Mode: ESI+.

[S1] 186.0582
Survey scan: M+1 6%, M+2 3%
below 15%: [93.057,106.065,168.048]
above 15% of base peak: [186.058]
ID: Ion formula probably C8H12NO2S+. The call may need more than this one scan. Eluted at 6 s. Energy setting: 30.
Annotated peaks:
  93.057 C6H7N+•
  106.065 C7H8N+
  168.048 C8H10NOS+
  186.058 C8H12NO2S+ precursor

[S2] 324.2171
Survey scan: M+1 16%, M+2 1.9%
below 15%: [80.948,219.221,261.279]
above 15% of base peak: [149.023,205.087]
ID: Ion C18H30NO4+, likely [M+NH4]+ of C18H26O4; structure open. Likely class: Benzene and substituted derivatives. Eluted at 4 s. Energy setting: 30.
Chance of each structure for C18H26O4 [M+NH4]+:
  1-O-butyl 2-O-hexyl benzene-1,2-dicarboxylate, CCCCCCOC(=O)c1ccccc1C(=O)OCCCC (0.12)
  something else (0.88)
Annotated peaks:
  149.023 C8H5O3+

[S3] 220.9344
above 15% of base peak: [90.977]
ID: Reads as inorganic or metal-containing ion. Eluted at 5 s. Energy setting: 30.

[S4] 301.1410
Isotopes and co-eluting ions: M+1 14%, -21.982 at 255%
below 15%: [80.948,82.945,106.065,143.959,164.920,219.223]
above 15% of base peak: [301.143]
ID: Composition C16H22NaO4+; not identified further. This ion alone may not settle the call. Eluted at 4 s. Energy setting: 30.

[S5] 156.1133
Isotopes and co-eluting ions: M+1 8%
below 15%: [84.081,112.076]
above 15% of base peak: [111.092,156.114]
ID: Ion C7H14N3O+, likely [M+H]+ of C7H13N3O; structure open. Eluted at 5 s. Energy setting: 30.
Annotated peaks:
  84.081 C5H10N+
  111.092 C6H11N2+
  112.076 C6H10NO+
  156.114 C7H14N3O+ precursor

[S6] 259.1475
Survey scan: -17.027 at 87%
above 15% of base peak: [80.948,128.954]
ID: Ion formula probably C12H23N2O2S+. This ion alone may not settle the call. Eluted at 6 s. Energy setting: 30.

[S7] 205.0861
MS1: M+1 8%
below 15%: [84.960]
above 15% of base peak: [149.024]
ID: Ion formula probably C12H13O3+. Eluted at 5 s. Energy setting: 30.
Annotated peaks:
  149.024 C8H5O3+

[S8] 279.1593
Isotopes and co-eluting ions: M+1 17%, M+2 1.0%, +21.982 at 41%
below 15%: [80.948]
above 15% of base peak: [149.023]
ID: Ion C16H23O4+, likely [M+H]+ of C16H22O4; structure open. Eluted at 4 s. Energy setting: 30.
Chance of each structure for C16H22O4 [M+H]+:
  Dibutyl phthalate, CCCCOC(=O)c1ccccc1C(=O)OCCCC (0.41)
  Diisobutyl phthalate, CC(C)COC(=O)c1ccccc1C(=O)OCC(C)C (0.05)
  Octyl hydrogen phthalate, CCCCCCCCOC(=O)c1ccccc1C(=O)O (0.04)
  something else (0.50)
Annotated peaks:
  149.023 C8H5O3+

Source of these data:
Organism or sample type: Arabidopsis thaliana
Instrument: Thermo Q Exactive HF hybrid Orbitrap
Sample: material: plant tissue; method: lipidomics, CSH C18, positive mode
Project: Arabidopsis Nit1 knockout metabolomics
